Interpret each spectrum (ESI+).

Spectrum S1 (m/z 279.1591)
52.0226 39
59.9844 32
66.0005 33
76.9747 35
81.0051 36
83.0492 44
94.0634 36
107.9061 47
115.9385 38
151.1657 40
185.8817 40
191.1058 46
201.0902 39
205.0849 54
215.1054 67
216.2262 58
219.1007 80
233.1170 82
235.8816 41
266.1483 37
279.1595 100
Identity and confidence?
Ion formula C16H23O4+; adduct and structure open. tR 5 s.

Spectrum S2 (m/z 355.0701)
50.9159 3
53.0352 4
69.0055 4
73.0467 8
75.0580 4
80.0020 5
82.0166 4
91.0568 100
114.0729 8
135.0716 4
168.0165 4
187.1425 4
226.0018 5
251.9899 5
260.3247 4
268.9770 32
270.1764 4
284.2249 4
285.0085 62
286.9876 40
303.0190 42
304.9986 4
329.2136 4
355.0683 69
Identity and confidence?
Likely siloxane background ion. This scan alone may not settle the call. tR 9 s.

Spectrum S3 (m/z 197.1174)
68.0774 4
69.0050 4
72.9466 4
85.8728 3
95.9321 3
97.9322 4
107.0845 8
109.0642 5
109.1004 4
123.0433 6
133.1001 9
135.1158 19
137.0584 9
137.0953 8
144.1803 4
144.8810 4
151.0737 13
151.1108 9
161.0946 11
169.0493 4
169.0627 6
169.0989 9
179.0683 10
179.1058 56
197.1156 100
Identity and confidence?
Likely Loliolide, CC1(C)CC(O)CC2(C)OC(=O)C=C12 or a close isomer (C11H16O3, [M+H]+). Likely class: Benzofurans. tR 22 s.
Peak formulas, by exact mass: m/z 197.1156 precursor; m/z 179.1058 C11H15O2+ (loss of H2O); m/z 161.0946 C11H13O+ (loss of 2 H2O); m/z 151.1108 C10H15O+ (loss of CH2O2); m/z 137.0953 C9H13O+ (loss of C2H4O2); m/z 137.0584 C8H9O2+ (loss of C3H8O); m/z 135.1158 C10H15+ (loss of CH2O3); m/z 133.1001 C10H13+ (loss of CH2O2 + H2O); m/z 123.0433 C7H7O2+ (loss of C4H10O); m/z 109.1004 C8H13+ (loss of C3H4O3); m/z 109.0642 C7H9O+ (loss of C4H8O2); m/z 107.0845 C8H11+ (loss of C3H6O3)
Possible structures for C11H16O3 [M+H]+ (probability): Loliolide, CC1(C)CC(O)CC2(C)OC(=O)C=C12 (42%); none of these (58%)

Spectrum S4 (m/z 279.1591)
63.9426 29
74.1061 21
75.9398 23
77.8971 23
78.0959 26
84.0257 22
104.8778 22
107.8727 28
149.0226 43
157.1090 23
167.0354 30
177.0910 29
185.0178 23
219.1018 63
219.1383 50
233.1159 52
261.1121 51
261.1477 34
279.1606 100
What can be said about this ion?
Ion C16H23O4+, likely [M+H]+ of C16H22O4; structure open. tR 31 s.

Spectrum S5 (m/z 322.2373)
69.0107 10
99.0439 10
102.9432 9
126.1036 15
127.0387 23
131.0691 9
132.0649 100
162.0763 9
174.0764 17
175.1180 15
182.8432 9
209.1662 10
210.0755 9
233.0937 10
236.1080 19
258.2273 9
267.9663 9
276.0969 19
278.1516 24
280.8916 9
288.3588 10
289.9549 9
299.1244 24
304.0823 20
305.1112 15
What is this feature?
Best ion formula, uncertain: C19H32NO3+. tR 48 s.

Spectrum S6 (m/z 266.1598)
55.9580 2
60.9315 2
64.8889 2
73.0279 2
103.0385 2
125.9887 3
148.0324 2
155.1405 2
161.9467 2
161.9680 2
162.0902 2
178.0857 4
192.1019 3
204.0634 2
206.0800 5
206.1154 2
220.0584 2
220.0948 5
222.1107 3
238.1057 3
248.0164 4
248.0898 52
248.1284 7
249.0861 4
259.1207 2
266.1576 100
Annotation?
Best ion formula, uncertain: C11H24NO6+. This spectrum alone may not be enough to confirm it. tR 51 s.

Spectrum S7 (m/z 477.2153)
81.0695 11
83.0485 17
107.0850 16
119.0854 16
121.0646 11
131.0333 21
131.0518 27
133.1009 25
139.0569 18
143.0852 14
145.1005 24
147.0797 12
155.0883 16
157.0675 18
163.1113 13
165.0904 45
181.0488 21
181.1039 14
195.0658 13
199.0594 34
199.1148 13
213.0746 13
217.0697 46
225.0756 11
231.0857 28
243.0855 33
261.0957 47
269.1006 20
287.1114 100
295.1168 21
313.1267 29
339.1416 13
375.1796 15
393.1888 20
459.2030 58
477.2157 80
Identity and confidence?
Mass differences fit H2O to 459.2030. Low-mass fragments fit 163.1113 C11H15O+, 145.1005 C11H13+, 143.0852 C11H11+, 133.1009 C10H13+, 131.0333 C5H7O4+, 121.0646 C8H9O+, 119.0854 C9H11+, 107.0850 C8H11+, 83.0485 C5H7O+, 81.0695 C6H9+. Ranked ion formulas (unconfirmed): C22H37O9S+ (100% of fragment height). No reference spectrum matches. tR 53 s.

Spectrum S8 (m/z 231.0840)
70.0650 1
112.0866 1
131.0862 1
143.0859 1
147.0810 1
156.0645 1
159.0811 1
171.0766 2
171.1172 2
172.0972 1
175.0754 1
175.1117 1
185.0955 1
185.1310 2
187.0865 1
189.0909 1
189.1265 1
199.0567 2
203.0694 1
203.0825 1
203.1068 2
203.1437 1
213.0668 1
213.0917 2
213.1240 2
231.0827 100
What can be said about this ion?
Mass differences fit CH4O to 199.0567. Low-mass fragments fit 156.0645 C7H10NO3+, 112.0866 C5H10N3+, 70.0650 C4H8N+. Often a marker: 70.0650 (proline immonium); isomers are possible. No formula scored well. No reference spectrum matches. tR 54 s.

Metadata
Source given for the study: environmental samples
Instrument: LTQ Orbitrap Elite
Study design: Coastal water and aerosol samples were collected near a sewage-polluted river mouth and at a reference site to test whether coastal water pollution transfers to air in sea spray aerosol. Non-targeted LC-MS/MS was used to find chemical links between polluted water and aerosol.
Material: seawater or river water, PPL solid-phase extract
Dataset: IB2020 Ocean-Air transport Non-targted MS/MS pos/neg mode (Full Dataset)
